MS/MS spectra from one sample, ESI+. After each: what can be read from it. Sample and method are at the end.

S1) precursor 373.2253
85.0282 | 5 "C4H5O2+"; 89.0609 | 12 "C4H9O2+"; 95.0873 | 15 "C7H11+"; 107.0864 | 10 "C8H11+"; 109.0659 | 7 "C7H9O+"; 109.1028 | 90 "C8H13+";
110.1058 | 7; 119.0871 | 20 "C9H11+"; 121.1024 | 16 "C9H13+"; 123.0818 | 15 "C8H11O+"; 123.1179 | 11 "C9H15+"; 133.1016 | 24 "C10H13+";
135.1180 | 100 "C10H15+"; 136.1231 | 7; 137.0976 | 31 "C9H13O+"; 139.1136 | 8 "C9H15O+"; 149.0621 | 9; 149.1318 | 13 "C11H17+";
151.1127 | 18 "C10H15O+"; 151.1492 | 34 "C11H19+"; 153.1284 | 9 "C10H17O+"; 165.1635 | 6 "C12H21+"; 175.1496 | 54 "C13H19+"; 176.1526 | 6;
193.1605 | 83 "C13H21O+"; 194.1647 | 8; 211.1708 | 60 "C13H23O2+"; 212.1753 | 7
Annotation: C19H33O7+; most likely C19H32O7 as [M+H]+. No structure assigned. This scan alone may not settle the call. Retention time: 3.6 min.
Structure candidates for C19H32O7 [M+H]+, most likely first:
CC1=C(CCC(C)OC2OC(CO)C(O)C(O)C2O)C(C)(C)CC(=O)C1, p=0.40
other, p=0.60

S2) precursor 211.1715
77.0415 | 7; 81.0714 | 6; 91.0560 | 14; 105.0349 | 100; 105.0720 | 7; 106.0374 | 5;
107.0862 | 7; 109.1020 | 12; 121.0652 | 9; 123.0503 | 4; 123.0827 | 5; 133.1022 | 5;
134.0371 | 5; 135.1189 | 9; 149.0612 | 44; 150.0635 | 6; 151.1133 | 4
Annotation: Ion formula C13H23O2+; adduct and structure open. Retention time: 3.6 min.

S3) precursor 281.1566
98.9766 | 10; 105.0707 | 5 "C8H9+"; 107.0505 | 100 "C7H7O+"; 108.0539 | 5; 116.9878 | 7; 121.0664 | 4 "C8H9O+";
133.0661 | 58 "C9H9O+"; 134.0691 | 5; 145.0661 | 9 "C10H9O+"; 147.0818 | 27 "C10H11O+"; 161.0974 | 10 "C11H13O+"; 187.1136 | 9 "C13H15O+ (loss of C6H6O)";
207.0355 | 6; 225.0457 | 7
Annotation: Tentative composition C19H21O2+. Retention time: 3.6 min.

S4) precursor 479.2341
107.0504 | 100 "C7H7O+"; 108.0542 | 8; 133.0664 | 29 "C9H9O+"; 145.0661 | 5 "C10H9O+"; 147.0810 | 15 "C10H11O+"; 149.0611 | 7 "C9H9O2+";
161.0970 | 6 "C11H13O+"; 173.0621 | 6 "C11H9O2+"; 187.1141 | 32 "C13H15O+"; 188.1165 | 5; 281.1560 | 16 "C19H21O2+"
Annotation: Tentative composition C25H35O9+. This scan alone may not settle the call. Retention time: 3.6 min.
Structure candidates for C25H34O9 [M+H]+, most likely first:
OCC1OC(OC(CCc2ccc(O)cc2)CC(O)CCc2ccc(O)cc2)C(O)C(O)C1O, p=0.37
OCC1OC(OC(CCCCc2ccc(O)c(O)c2)CCc2ccc(O)cc2)C(O)C(O)C1O, p=0.03
other, p=0.60

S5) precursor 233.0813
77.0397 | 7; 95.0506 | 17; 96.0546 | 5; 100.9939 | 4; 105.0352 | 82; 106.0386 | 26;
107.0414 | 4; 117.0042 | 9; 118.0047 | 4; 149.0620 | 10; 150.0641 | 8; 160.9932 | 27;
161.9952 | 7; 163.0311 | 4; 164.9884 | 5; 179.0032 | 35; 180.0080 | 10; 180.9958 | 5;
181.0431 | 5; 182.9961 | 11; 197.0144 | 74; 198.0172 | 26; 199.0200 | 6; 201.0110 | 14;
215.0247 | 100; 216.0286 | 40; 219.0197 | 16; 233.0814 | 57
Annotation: Ion formula C11H14NaO4+; adduct and structure open. Another ion of the same compound would help confirm this. Some main peaks are unassigned, so the spectrum may be mixed. Retention time: 3.7 min.

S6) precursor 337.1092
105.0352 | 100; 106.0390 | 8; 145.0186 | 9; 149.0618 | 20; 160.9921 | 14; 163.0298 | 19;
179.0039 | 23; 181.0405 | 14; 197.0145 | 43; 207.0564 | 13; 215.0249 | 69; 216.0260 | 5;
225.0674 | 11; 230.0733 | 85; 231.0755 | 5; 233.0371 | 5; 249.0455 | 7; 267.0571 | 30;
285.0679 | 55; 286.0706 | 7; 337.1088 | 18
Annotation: Tentative composition C18H18NaO5+. This scan alone may not settle the call. Some main peaks are unassigned, so the spectrum may be mixed. Retention time: 3.8 min.

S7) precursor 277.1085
77.0390 | 5 "C6H5+"; 79.0552 | 5 "C6H7+"; 92.0520 | 5; 97.0633 | 5 "C6H9O+"; 105.0438 | 8; 107.0502 | 29 "C7H7O+";
119.0869 | 8 "C9H11+"; 133.0664 | 11 "C9H9O+"; 135.0805 | 5 "C9H11O+"; 147.0821 | 14 "C10H11O+"; 147.1181 | 5 "C11H15+"; 181.0377 | 6;
182.9977 | 5; 197.0144 | 5; 215.0241 | 9; 277.1089 | 100 "C15H17O5+ (precursor)"
Annotation: Tentative composition C15H17O5+. This scan alone may not settle the call. Retention time: 3.9 min.

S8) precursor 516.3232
58.0467 | 7; 73.0314 | 17; 80.0568 | 22; 87.0461 | 17 "C4H7O2+"; 89.0612 | 91 "C4H9O2+"; 90.0655 | 9;
102.0694 | 30; 103.0409 | 10 "C4H7O3+"; 109.1050 | 9; 124.0827 | 30; 127.0395 | 9 "C6H7O3+"; 133.0878 | 100 "C6H13O3+";
134.0922 | 7; 135.1198 | 11; 137.0971 | 8 "C9H13O+"; 145.0499 | 7 "C6H9O4+"; 155.1011 | 11; 175.1488 | 11 "C13H19+";
177.1131 | 35 "C8H17O4+"; 181.0510 | 12 "C9H9O4+"; 193.1594 | 14 "C13H21O+"; 211.1716 | 26 "C13H23O2+"; 233.0802 | 11 "C13H13O4+"; 249.1137 | 6 "C14H17O4+";
305.1396 | 67; 306.1451 | 9; 307.1521 | 7; 318.1772 | 12
Annotation: Tentative composition C26H46NO9+. This scan alone may not settle the call. Retention time: 4.0 min.

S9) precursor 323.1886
81.0700 | 6 "C6H9+"; 105.0703 | 6 "C8H9+"; 123.0816 | 6 "C8H11O+"; 135.0805 | 5 "C9H11O+"; 139.0783 | 6; 149.0649 | 6;
151.0775 | 8 "C9H11O2+"; 165.0913 | 7 "C10H13O2+"; 169.1028 | 5 "C13H13+"; 215.0242 | 8; 221.0502 | 6; 221.1206 | 7;
249.1461 | 15 "C15H21O3+ (loss of C3H6O2)"; 305.1737 | 12 "C18H25O4+ (loss of H2O)"; 321.1368 | 8; 321.1732 | 12; 323.1880 | 100 "C18H27O5+ (precursor)"
Annotation: Tentative composition C18H27O5+. This scan alone may not settle the call. Retention time: 4.1 min.

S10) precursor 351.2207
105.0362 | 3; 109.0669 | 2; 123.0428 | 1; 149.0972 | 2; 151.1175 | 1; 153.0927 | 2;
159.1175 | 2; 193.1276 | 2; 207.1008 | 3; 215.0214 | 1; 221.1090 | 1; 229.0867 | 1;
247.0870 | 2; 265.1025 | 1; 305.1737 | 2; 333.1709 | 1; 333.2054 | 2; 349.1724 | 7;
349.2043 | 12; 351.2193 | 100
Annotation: Tentative composition C20H31O5+. This scan alone may not settle the call. Retention time: 4.2 min.

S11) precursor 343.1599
95.0864 | 5 "C7H11+"; 105.0356 | 93; 106.0388 | 7; 123.0825 | 4; 133.1020 | 5; 135.0859 | 5;
145.0650 | 5; 155.1087 | 6 "C9H15O2+"; 163.0781 | 100; 164.0813 | 12; 181.0522 | 6; 247.0883 | 5;
265.0964 | 5 "C16H13N2O2+ (loss of C2H7FN2)"
Annotation: Tentative composition C18H20FN4O2+. This scan alone may not settle the call. Retention time: 4.2 min.

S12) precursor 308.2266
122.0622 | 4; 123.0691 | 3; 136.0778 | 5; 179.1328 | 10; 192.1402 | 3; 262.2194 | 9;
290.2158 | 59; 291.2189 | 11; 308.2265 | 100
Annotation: C18H30NO3+; most likely C18H29NO3 as [M+H]+. No structure assigned. Retention time: 4.2 min.

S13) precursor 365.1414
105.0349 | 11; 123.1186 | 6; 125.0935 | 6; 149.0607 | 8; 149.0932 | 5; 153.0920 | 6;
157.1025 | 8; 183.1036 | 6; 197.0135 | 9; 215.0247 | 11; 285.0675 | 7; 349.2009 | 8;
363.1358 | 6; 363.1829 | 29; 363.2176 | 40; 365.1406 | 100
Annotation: Tentative composition C18H19FN4NaO2+. Another ion of the same compound would help confirm this. Retention time: 4.4 min.

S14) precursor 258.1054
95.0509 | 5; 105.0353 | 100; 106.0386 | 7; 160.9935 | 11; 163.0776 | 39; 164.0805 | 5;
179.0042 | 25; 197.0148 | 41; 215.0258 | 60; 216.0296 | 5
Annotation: Reads as calcium adduct ion (CaC10H20NO4+). Retention time: 4.5 min.

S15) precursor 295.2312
67.0577 | 24; 79.0570 | 40; 81.0717 | 76 "C6H9+"; 83.0514 | 20; 83.0887 | 28; 91.0556 | 41 "C7H7+";
93.0724 | 65; 95.0512 | 32 "C6H7O+"; 95.0871 | 67 "C7H11+"; 97.0670 | 28; 97.1039 | 39; 99.0827 | 22;
105.0712 | 43 "C8H9+"; 107.0865 | 59 "C8H11+"; 109.0666 | 36 "C7H9O+"; 109.1035 | 35; 111.0835 | 28; 119.0864 | 45 "C9H11+";
121.1028 | 39 "C9H13+"; 125.0978 | 46 "C8H13O+"; 133.1033 | 38 "C10H13+"; 135.1184 | 23 "C10H15+"; 147.1198 | 64; 151.1129 | 100 "C10H15O+";
163.1144 | 52; 165.1315 | 42; 179.1441 | 26 "C12H19O+"; 277.2192 | 69 "C18H29O2+ (loss of H2O)"
Annotation: C18H31O3+; most likely C18H30O3 as [M+H]+. No structure assigned. Likely class: Fatty Acyls. Retention time: 4.7 min.

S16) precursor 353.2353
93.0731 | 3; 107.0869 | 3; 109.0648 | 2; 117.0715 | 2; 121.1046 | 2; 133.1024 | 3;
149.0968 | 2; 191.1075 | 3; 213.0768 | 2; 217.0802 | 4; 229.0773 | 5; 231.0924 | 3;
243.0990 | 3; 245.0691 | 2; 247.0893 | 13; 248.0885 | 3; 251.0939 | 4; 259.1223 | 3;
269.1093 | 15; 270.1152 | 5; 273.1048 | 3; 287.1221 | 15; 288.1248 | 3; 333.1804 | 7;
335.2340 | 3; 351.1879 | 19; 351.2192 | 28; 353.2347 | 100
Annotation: Tentative composition C20H33O5+. This scan alone may not settle the call. Retention time: 4.7 min.

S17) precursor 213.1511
77.0444 | 5; 79.0570 | 13; 81.0715 | 18 "C6H9+"; 91.0561 | 10 "C7H7+"; 93.0701 | 10 "C7H9+"; 95.0512 | 18 "C6H7O+";
95.0879 | 8; 105.0354 | 100 "C7H5O+"; 105.0732 | 7; 106.0390 | 16; 107.0871 | 13 "C8H11+"; 131.0877 | 6 "C10H11+ (loss of C2H10O3)";
135.1214 | 6; 149.0614 | 60; 150.0645 | 7
Annotation: Tentative composition C12H21O3+. This scan alone may not settle the call. Retention time: 4.7 min.

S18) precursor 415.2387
79.0558 | 7 "C6H7+"; 83.0865 | 10 "C6H11+"; 95.0892 | 5; 97.1027 | 41 "C7H13+"; 98.1050 | 8; 105.0719 | 8 "C8H9+";
107.0877 | 17; 109.1025 | 9 "C8H13+"; 119.0876 | 8 "C9H11+"; 125.0973 | 100 "C8H13O+"; 126.1022 | 8; 133.0995 | 6 "C10H13+";
134.1041 | 5; 135.0786 | 10; 143.1086 | 12 "C8H15O2+"; 149.0611 | 9 "C9H9O2+"; 149.0981 | 6 "C10H13O+"; 153.0923 | 14 "C9H13O2+";
171.1032 | 49 "C9H15O3+"; 175.1133 | 9 "C12H15O+"; 189.1134 | 49 "C9H17O4+"; 190.1139 | 6; 227.1305 | 63 "C12H19O4+"; 233.0790 | 8;
235.1337 | 7 "C14H19O3+"; 261.1077 | 8; 397.2250 | 6 "C21H33O7+ (loss of H2O)"; 415.2406 | 45
Annotation: Tentative composition C21H35O8+. Retention time: 4.9 min.

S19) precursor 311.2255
79.0573 | 6; 81.0703 | 5 "C6H9+"; 93.0720 | 9; 95.0514 | 5; 95.0871 | 7 "C7H11+"; 105.0345 | 38 "C7H5O+";
105.0714 | 5 "C8H9+"; 107.0867 | 6 "C8H11+"; 109.1011 | 6 "C8H13+"; 121.1015 | 5 "C9H13+"; 125.0598 | 6 "C7H9O2+"; 125.0975 | 9 "C8H13O+";
133.1027 | 7 "C10H13+"; 135.0827 | 5; 135.1185 | 7 "C10H15+"; 137.0606 | 4 "C8H9O2+"; 137.0993 | 5; 139.1123 | 7 "C9H15O+";
145.1021 | 6 "C11H13+"; 149.0616 | 100 "C9H9O2+"; 149.0981 | 5 "C10H13O+"; 155.1055 | 6 "C9H15O2+"; 161.0974 | 5 "C11H13O+"; 163.1135 | 6 "C11H15O+";
215.0285 | 5; 293.2136 | 12 "C18H29O3+ (loss of H2O)"
Annotation: Tentative composition C18H31O4+. Retention time: 4.9 min.

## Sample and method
Species: Homo sapiens
MS platform: maXis
Preparation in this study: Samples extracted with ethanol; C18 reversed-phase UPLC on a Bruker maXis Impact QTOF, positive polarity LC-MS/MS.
Material: oral cavity swab
Clinical group: healthy late preterm infant
Method: C18 RP-UPLC maXis Impact positive mode
